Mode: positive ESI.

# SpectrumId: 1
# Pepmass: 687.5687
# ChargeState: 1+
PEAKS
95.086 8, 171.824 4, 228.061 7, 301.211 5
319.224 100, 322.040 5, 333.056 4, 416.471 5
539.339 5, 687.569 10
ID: Tentative composition C45H76NaO3+. This scan alone may not settle the call. tR 25.1 min.

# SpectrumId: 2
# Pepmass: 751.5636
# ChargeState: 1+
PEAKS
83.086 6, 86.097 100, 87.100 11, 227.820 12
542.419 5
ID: Fragments with one fitting formula: 86.097 C5H12N+, 83.086 C6H11+. Often a marker: 86.097 (leucine or isoleucine immonium); isomers are possible. tR 23.9 min.

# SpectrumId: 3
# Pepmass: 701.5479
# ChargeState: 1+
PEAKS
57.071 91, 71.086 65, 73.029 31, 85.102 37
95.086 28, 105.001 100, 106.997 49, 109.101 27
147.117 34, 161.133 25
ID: Fragments with one fitting formula: 147.117 C11H15+, 109.101 C8H13+, 95.086 C7H11+, 85.102 C6H13+, 71.086 C5H11+. tR 24.4 min.

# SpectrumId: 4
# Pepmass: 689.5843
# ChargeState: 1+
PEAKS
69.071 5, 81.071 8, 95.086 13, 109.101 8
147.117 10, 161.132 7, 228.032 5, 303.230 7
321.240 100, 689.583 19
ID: Tentative composition C45H78NaO3+. tR 24.5 min.

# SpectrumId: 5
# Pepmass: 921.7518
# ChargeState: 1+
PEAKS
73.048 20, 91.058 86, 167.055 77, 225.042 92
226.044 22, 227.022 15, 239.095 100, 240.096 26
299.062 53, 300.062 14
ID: Reads as siloxane background ion. tR 24.1 min.

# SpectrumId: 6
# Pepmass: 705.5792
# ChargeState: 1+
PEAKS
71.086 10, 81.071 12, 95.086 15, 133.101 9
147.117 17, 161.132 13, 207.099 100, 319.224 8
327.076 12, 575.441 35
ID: Fragments with one fitting formula: 95.086 C7H11+, 81.071 C6H9+, 71.086 C5H11+. tR 24.4 min.

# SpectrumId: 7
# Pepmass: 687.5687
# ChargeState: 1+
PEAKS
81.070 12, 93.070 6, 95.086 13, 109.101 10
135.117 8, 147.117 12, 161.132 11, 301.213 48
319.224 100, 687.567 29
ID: Tentative composition C45H76NaO3+. tR 24.0 min.

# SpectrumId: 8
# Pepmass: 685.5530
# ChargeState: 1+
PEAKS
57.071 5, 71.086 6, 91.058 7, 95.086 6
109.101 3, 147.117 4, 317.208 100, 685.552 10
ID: Tentative composition C45H74NaO3+. This scan alone may not settle the call. tR 24.2 min.

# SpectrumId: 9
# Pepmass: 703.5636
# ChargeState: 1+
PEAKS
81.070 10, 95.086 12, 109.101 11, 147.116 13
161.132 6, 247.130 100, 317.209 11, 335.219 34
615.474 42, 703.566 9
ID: Tentative composition C45H76NaO4+. tR 23.8 min.

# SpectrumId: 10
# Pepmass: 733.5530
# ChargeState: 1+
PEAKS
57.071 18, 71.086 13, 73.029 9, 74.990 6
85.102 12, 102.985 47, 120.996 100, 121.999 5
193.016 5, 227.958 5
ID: Fragments with one fitting formula: 85.102 C6H13+, 73.029 C3H5O2+, 71.086 C5H11+. tR 24.4 min.

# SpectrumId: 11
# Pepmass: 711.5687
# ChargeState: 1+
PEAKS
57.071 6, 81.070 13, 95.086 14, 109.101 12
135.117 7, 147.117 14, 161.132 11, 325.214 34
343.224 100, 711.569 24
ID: Tentative composition C47H76NaO3+. tR 24.0 min.

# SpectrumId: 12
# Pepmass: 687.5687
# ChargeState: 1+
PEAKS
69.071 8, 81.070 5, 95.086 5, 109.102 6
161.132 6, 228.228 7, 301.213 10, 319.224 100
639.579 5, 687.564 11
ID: Tentative composition C45H76NaO3+. tR 24.6 min.

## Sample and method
Organism or sample type: Homo sapiens
MS platform: Q Exactive Plus
This injection: material: blood plasma; extract: MTBE/methanol; clinical group: lean, no diabetes
Project: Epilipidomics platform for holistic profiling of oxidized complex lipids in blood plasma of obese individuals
